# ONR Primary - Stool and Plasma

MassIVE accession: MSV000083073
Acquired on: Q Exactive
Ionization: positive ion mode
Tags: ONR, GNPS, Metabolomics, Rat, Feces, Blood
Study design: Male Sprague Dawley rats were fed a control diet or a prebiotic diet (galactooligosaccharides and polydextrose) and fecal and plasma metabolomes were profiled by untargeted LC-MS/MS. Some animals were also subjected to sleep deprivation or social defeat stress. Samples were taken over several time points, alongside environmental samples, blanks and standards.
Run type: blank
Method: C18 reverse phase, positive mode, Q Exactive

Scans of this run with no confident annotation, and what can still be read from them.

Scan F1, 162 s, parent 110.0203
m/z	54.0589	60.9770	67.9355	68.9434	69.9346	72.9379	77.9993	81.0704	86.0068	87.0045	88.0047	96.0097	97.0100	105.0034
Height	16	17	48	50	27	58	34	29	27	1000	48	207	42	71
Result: Reads as magnesium adduct ion (MgC2H4N3O+). Estimated probability 0.92.

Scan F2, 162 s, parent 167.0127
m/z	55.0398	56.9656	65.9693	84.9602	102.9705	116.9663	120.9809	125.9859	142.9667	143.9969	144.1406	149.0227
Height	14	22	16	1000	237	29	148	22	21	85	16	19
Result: Likely inorganic or metal-containing ion. Estimated probability 0.80.

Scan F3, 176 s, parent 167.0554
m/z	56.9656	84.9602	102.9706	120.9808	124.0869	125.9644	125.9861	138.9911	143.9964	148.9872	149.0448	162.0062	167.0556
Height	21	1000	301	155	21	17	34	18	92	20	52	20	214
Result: Best ion formula, uncertain: C6H7N4O2+. This scan alone may not settle the call. Much of the strong signal is not assigned to this ion.
